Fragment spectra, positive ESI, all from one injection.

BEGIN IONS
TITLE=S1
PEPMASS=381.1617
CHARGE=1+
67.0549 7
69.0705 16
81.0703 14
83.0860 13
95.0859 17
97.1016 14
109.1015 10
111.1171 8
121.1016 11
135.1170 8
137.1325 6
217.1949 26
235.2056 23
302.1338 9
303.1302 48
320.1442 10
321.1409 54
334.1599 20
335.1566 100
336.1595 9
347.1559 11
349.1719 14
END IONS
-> Precursor loses CH2O2 to 335.1566, C2H4O2 to 321.1409. By mass alone: 137.1325 C10H17+, 135.1170 C10H15+, 121.1016 C9H13+, 111.1171 C8H15+, 109.1015 C8H13+, 97.1016 C7H13+, 95.0859 C7H11+, 83.0860 C6H11+, 81.0703 C6H9+, 69.0705 C5H9+, 67.0549 C5H7+. Tentative formulas, best first: C13H25N4O9+ (76% of fragment height); C22H22FN2O3+ (80% of fragment height). tR 2052 s.

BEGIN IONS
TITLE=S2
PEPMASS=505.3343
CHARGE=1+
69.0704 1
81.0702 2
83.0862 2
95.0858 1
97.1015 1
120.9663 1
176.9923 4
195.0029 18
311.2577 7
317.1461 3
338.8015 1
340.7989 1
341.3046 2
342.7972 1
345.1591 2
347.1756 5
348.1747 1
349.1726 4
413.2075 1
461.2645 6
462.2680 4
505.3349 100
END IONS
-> Best ion formula, uncertain: C24H50NaO9+. This ion alone may not settle the call. tR 2052 s.

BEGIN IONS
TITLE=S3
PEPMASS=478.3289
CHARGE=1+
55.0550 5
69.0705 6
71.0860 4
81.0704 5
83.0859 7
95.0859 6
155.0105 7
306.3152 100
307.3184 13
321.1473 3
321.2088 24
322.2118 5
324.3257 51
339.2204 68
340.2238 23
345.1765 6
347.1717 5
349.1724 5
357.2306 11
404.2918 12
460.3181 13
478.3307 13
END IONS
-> By mass alone: 95.0859 C7H11+, 83.0859 C6H11+, 81.0704 C6H9+, 69.0705 C5H9+. tR 2052 s.

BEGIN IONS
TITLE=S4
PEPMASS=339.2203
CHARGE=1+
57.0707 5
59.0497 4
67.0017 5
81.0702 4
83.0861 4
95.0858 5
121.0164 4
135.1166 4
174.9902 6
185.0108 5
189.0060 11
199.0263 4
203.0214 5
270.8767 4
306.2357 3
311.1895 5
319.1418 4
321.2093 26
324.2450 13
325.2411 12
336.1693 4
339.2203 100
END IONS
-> Precursor loses C2H4 to 311.1895. By mass alone: 95.0858 C7H11+, 83.0861 C6H11+, 81.0702 C6H9+, 59.0497 C3H7O+. tR 2052 s.

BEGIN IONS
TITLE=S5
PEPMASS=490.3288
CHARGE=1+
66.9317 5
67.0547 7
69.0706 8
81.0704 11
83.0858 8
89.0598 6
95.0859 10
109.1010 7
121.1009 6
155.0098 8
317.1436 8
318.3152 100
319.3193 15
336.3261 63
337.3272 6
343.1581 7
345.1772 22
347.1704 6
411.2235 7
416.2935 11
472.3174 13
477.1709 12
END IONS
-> Composition C25H49NO6P+; not identified further. tR 2053 s.

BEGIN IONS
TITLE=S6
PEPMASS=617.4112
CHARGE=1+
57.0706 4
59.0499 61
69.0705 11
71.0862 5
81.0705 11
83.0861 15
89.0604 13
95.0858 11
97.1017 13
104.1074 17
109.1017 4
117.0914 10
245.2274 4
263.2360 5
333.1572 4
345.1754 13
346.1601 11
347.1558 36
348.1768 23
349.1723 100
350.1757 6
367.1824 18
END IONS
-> By mass alone: 117.0914 C6H13O2+, 104.1074 C5H14NO+, 97.1017 C7H13+, 95.0858 C7H11+, 89.0604 C4H9O2+, 83.0861 C6H11+, 81.0705 C6H9+, 69.0705 C5H9+. Often a marker: 104.1074 (choline); isomers are possible. tR 2054 s.

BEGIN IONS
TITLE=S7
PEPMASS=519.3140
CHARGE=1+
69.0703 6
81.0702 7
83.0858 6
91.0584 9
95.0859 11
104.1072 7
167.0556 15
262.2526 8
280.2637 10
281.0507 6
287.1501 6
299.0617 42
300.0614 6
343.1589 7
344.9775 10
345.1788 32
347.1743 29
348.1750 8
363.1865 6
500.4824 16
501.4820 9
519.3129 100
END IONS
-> By mass alone: 104.1072 C5H14NO+, 95.0859 C7H11+, 83.0858 C6H11+, 81.0702 C6H9+, 69.0703 C5H9+. Often a marker: 104.1072 (choline); isomers are possible. tR 2054 s.

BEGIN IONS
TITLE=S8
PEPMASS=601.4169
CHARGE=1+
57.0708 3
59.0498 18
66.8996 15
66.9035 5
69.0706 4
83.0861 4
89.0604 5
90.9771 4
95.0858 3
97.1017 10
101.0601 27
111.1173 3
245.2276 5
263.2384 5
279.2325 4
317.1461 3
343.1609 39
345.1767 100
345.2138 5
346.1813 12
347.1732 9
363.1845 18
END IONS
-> By mass alone: 101.0601 C5H9O2+, 97.1017 C7H13+, 89.0604 C4H9O2+, 59.0498 C3H7O+. Tentative formulas, best first: C29H61O12+ (68% of fragment height). tR 2055 s.

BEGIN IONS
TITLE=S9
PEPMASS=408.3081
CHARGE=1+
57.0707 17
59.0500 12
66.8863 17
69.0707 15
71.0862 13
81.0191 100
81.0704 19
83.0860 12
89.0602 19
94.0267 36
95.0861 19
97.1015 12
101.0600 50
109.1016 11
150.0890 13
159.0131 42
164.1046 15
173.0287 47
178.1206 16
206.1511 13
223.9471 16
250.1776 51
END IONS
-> By mass alone: 109.1016 C8H13+, 101.0600 C5H9O2+, 97.1015 C7H13+, 95.0861 C7H11+, 89.0602 C4H9O2+, 83.0860 C6H11+, 81.0704 C6H9+, 71.0862 C5H11+. Often a marker: 89.0602 (polyethylene glycol unit); isomers are possible. tR 2055 s.

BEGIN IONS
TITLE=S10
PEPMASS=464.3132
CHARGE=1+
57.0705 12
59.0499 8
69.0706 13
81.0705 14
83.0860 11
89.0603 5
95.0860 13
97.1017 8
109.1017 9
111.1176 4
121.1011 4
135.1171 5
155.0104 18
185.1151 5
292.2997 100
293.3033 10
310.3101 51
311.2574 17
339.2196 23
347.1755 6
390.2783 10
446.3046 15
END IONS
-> Likely the lipid LPE O-18:2 (C23H46NO6P, [M+H]+). (p = 0.74). tR 2056 s.
Peaks: 446.3046: C23H45NO5P+ loss of H2O | 390.2783: C20H41NO4P+ loss of C3H6O2 | 292.2997: C20H38N+ | 155.0104: C3H8O5P+ | 135.1171: C10H15+ | 109.1017: C8H13+ | 97.1017: C7H13+ | 95.0860: C7H11+ | 83.0860: C6H11+ | 81.0705: C6H9+ | 69.0706: C5H9+ | 59.0499: C3H7O+ | 57.0705: C4H9+

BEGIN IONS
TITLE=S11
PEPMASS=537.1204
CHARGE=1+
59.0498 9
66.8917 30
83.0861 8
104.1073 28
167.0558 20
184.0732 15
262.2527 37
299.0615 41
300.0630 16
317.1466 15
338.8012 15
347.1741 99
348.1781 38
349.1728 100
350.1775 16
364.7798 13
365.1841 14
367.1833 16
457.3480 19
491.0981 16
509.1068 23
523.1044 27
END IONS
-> By mass alone: 104.1073 C5H14NO+, 83.0861 C6H11+, 59.0498 C3H7O+. Often a marker: 104.1073 (choline); isomers are possible. tR 2056 s.

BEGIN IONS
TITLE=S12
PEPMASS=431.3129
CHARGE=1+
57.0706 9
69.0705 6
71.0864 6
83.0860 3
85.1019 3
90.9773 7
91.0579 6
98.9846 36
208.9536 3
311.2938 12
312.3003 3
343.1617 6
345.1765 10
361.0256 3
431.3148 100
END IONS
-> Tentatively the lipid MG 22:3 (C25H44O4, [M+Na]+). This ion alone may not settle the call. (p = 0.59). tR 2057 s.
Peaks: 431.3148: C25H44NaO4+ precursor | 85.1019: C6H13+ | 83.0860: C6H11+ | 71.0864: C5H11+ | 69.0705: C5H9+ | 57.0706: C4H9+

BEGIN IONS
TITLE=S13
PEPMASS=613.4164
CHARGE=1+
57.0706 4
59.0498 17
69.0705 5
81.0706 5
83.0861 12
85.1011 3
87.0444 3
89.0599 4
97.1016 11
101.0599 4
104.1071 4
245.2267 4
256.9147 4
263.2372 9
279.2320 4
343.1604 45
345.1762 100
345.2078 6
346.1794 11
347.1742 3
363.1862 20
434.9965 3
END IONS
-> By mass alone: 97.1016 C7H13+, 83.0861 C6H11+, 81.0706 C6H9+, 69.0705 C5H9+, 59.0498 C3H7O+. tR 2058 s.

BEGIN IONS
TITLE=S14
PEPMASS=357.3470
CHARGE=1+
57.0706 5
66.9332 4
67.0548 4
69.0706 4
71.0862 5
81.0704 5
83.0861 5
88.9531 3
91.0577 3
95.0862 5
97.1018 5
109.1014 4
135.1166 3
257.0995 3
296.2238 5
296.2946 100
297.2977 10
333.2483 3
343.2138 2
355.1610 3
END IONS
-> Best ion formula, uncertain: C21H45N2O2+. (p = 0.65). tR 2059 s.
Structure candidates for C21H44N2O2 [M+H]+, most likely first: 3-(hexadecanoylamino)-N,N-dimethylpropan-1-amine oxide, CCCCCCCCCCCCCCCC(=O)NCCC[N+](C)(C)[O-], p=0.25 | other, p=0.75
Peaks: 296.2946: C19H38NO+ loss of C2H7NO | 97.1018: C7H13+ | 95.0862: C7H11+ | 83.0861: C6H11+ | 81.0704: C6H9+ | 71.0862: C5H11+ | 69.0706: C5H9+ | 57.0706: C4H9+

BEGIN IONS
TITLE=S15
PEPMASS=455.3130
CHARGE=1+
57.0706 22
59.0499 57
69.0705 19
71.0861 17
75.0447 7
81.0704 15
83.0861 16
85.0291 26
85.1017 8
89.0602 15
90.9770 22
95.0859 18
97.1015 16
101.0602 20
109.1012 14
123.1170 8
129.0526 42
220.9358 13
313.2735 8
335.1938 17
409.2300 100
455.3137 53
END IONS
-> By mass alone: 123.1170 C9H15+, 109.1012 C8H13+, 101.0602 C5H9O2+, 97.1015 C7H13+, 95.0859 C7H11+, 89.0602 C4H9O2+, 85.1017 C6H13+, 85.0291 C4H5O2+, 83.0861 C6H11+, 81.0704 C6H9+, 75.0447 C3H7O2+, 71.0861 C5H11+, 69.0705 C5H9+, 57.0706 C4H9+. Often a marker: 89.0602 (polyethylene glycol unit); isomers are possible. tR 2062 s.

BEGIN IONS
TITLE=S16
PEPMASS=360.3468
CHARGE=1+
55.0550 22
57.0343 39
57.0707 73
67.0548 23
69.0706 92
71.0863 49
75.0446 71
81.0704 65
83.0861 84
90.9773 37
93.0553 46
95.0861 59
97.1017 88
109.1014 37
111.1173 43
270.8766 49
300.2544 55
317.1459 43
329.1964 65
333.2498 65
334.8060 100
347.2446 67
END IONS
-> Ion C21H46NO3+, likely [M+NH4]+ of C21H42O3; structure open. (p = 0.79). tR 2062 s.
Peaks: 111.1173: C8H15+ | 109.1014: C8H13+ | 97.1017: C7H13+ | 95.0861: C7H11+ | 93.0553: C3H9O3+ | 83.0861: C6H11+ | 81.0704: C6H9+ | 75.0446: C3H7O2+ | 71.0863: C5H11+ | 69.0706: C5H9+ | 67.0548: C5H7+ | 57.0707: C4H9+ | 57.0343: C3H5O+ | 55.0550: C4H7+

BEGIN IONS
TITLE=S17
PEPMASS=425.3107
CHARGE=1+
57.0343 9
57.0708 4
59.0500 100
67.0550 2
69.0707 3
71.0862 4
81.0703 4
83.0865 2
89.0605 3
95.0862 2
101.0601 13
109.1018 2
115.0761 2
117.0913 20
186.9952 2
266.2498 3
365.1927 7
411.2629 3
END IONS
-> [M+H]+ of C21H44O8, probably PPG (7), CC(O)COC(C)COC(C)COC(C)COC(C)COC(C)COC(C)CO. Class: Organooxygen compounds. (p = 0.71). tR 2066 s.
Structure candidates for C21H44O8 [M+H]+, most likely first: PPG (7), CC(O)COC(C)COC(C)COC(C)COC(C)COC(C)COC(C)CO, p=0.71 | other, p=0.29
Peaks: 117.0913: C6H13O2+ | 101.0601: C5H9O2+ | 59.0500: C3H7O+ | 57.0708: C4H9+ | 57.0343: C3H5O+

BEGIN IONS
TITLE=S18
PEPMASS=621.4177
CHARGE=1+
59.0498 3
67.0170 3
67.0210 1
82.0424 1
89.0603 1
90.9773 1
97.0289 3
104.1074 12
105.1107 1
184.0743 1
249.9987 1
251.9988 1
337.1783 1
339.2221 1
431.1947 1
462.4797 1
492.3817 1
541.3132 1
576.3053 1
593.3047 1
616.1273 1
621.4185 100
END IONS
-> Composition C30H62NaO11+; not identified further. This ion alone may not settle the call. tR 2066 s.

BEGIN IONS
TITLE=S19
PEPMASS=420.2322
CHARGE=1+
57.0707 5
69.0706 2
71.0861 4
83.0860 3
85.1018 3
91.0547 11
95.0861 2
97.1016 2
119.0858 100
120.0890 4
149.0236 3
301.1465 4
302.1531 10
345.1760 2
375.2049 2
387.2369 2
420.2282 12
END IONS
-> By mass alone: 119.0858 C9H11+, 91.0547 C7H7+. tR 2066 s.

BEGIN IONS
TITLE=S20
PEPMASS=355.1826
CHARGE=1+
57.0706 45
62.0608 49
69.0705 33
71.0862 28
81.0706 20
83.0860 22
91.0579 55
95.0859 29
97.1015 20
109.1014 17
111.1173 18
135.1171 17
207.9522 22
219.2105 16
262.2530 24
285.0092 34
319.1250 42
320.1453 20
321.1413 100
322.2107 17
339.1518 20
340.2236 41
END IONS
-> By mass alone: 135.1171 C10H15+, 111.1173 C8H15+, 109.1014 C8H13+, 97.1015 C7H13+, 95.0859 C7H11+, 83.0860 C6H11+, 81.0706 C6H9+, 71.0862 C5H11+, 69.0705 C5H9+. tR 2067 s.

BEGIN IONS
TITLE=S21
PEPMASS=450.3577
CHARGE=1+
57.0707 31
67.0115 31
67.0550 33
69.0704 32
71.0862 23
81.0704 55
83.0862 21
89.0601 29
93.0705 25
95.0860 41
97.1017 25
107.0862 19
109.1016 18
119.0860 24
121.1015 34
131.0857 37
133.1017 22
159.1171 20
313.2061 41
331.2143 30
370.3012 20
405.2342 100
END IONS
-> Best ion formula, uncertain: C27H48NO4+. (p = 0.82). tR 2067 s.
Peaks: 159.1171: C12H15+ | 133.1017: C10H13+ | 131.0857: C10H11+ | 121.1015: C9H13+ | 119.0860: C9H11+ | 109.1016: C8H13+ | 107.0862: C8H11+ | 97.1017: C7H13+ | 95.0860: C7H11+ | 93.0705: C7H9+ | 83.0862: C6H11+ | 81.0704: C6H9+ | 71.0862: C5H11+ | 69.0704: C5H9+ | 67.0550: C5H7+ | 57.0707: C4H9+

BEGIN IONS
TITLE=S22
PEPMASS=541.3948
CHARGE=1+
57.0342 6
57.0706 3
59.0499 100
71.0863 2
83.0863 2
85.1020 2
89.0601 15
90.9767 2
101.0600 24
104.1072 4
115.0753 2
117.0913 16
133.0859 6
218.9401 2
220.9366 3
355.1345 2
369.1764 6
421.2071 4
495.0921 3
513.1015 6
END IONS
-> Likely PPG (9), CC(O)COC(C)COC(C)COC(C)COC(C)COC(C)COC(C)COC(C)COC(C)CO or a close isomer (C27H56O10, [M+H]+). Class: Organooxygen compounds. (p = 0.76). tR 2067 s.
Structure candidates for C27H56O10 [M+H]+, most likely first: PPG (9), CC(O)COC(C)COC(C)COC(C)COC(C)COC(C)COC(C)COC(C)COC(C)CO, p=0.36 | other, p=0.64
Peaks: 133.0859: C6H13O3+ | 117.0913: C6H13O2+ | 101.0600: C5H9O2+ | 89.0601: C4H9O2+ | 59.0499: C3H7O+ | 57.0342: C3H5O+

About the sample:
Source: Bathymodiolus puteoserpentis
Mass spectrometer: Q Exactive
Preparation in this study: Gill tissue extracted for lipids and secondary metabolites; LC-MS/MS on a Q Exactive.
Sample: material: gill tissue
Project: Bathymodiolus comp
